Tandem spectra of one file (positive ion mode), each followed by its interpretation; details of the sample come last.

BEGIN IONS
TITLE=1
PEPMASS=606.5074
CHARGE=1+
81.0706 999 C6H9+
95.0862 943 C7H11+
475.3795 545 C30H51O4+
109.1017 463 C8H13+
123.1173 363 C9H15+
121.1016 356 C9H13+
93.0705 352 C7H9+
107.0861 350 C8H11+
571.4746 331 C37H63O4+
119.0860 319 C9H11+
83.0862 296 C6H11+
135.1172 292 C10H15+
173.1326 253 C13H17+
589.5195 251
END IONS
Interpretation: Ion formula probably C37H68NO5+. Eluted at 670 s.

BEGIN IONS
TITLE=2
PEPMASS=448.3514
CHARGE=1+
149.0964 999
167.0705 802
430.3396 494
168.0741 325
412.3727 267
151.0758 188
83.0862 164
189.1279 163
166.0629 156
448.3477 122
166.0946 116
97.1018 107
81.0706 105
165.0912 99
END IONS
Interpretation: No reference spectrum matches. No confident formula. Fragments with one fitting formula: 149.0964 C10H13O+, 97.1018 C7H13+, 83.0862 C6H11+, 81.0706 C6H9+. Eluted at 638 s.

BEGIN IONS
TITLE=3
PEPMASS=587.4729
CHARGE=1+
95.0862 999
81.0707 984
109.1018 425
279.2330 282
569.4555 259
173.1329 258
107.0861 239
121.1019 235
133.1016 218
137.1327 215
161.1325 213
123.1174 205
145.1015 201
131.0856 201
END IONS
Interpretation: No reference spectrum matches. No confident formula. Fragments with one fitting formula: 173.1329 C13H17+, 161.1325 C12H17+, 145.1015 C11H13+, 137.1327 C10H17+, 133.1016 C10H13+, 131.0856 C10H11+, 123.1174 C9H15+, 121.1019 C9H13+, 109.1018 C8H13+, 107.0861 C8H11+, 95.0862 C7H11+, 81.0707 C6H9+. Eluted at 663 s.

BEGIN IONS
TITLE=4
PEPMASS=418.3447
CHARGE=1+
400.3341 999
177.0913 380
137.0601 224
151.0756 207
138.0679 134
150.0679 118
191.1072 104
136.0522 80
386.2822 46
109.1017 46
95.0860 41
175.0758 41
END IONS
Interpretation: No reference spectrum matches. Formula candidates: C25H44N3O2+ 0.57; C24H49ClNO2+ 0.16. If right, neutral C25H43N3O2, [M+H]+. If C25H44N3O2+: fragment formulas: 400.3341 C25H42N3O+, 191.1072 C12H15O2+, 177.0913 C11H13O2+, 175.0758 C11H11O2+, 151.0756 C9H11O2+, 137.0601 C8H9O2+, 109.1017 C8H13+, 95.0860 C7H11+. Losses from the precursor: H2O to 400.3341. Eluted at 636 s.

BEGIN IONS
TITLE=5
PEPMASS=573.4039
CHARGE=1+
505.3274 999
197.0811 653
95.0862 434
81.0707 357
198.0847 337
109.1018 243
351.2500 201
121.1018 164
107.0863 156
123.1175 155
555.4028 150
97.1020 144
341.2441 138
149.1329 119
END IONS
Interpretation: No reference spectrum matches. No confident formula. Fragments with one fitting formula: 149.1329 C11H17+, 123.1175 C9H15+, 121.1018 C9H13+, 109.1018 C8H13+, 107.0863 C8H11+, 97.1020 C7H13+, 95.0862 C7H11+, 81.0707 C6H9+. Eluted at 644 s.

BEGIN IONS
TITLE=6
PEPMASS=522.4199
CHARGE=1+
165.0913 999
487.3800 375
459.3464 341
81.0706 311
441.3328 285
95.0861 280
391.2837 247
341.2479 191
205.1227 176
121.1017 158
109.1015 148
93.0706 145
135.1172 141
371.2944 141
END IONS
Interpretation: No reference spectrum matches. No confident formula. Fragments with one fitting formula: 135.1172 C10H15+, 121.1017 C9H13+, 109.1015 C8H13+, 95.0861 C7H11+, 93.0706 C7H9+, 81.0706 C6H9+. Eluted at 640 s.

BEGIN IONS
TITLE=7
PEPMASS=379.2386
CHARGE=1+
308.1522 999 C19H20N2O2+•
379.2380 891 C24H31N2O2+ (precursor)
251.0818 777 C15H11N2O2+
322.1634 136
309.1599 54 C19H21N2O2+
END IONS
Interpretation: Tentatively 1,4-bis(pentylamino)anthracene-9,10-dione, CCCCCNc1ccc(NCCCCC)c2c1C(=O)c1ccccc1C2=O (C24H30N2O2, [M+H]+). Class: Anthracenes. Eluted at 652 s.
Structure candidates for C24H30N2O2 [M+H]+, most likely first: 51% 1,4-bis(pentylamino)anthracene-9,10-dione, CCCCCNc1ccc(NCCCCC)c2c1C(=O)c1ccccc1C2=O; 10% 1,4-bis(3-methylbutylamino)anthracene-9,10-dione, CC(C)CCNc1ccc(NCCC(C)C)c2c1C(=O)c1ccccc1C2=O; 39% not listed

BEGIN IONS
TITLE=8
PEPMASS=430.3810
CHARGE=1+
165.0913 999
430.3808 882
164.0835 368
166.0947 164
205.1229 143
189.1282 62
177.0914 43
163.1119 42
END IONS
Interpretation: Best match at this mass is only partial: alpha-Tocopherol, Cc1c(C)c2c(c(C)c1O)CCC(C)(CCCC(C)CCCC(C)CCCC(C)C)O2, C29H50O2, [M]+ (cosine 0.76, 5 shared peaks). No confident formula. Eluted at 658 s.

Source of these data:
Species: Mus musculus
Instrument: Q Exactive
Extract: methanol-water (4:1)
Material: feces
Health: healthy
Method: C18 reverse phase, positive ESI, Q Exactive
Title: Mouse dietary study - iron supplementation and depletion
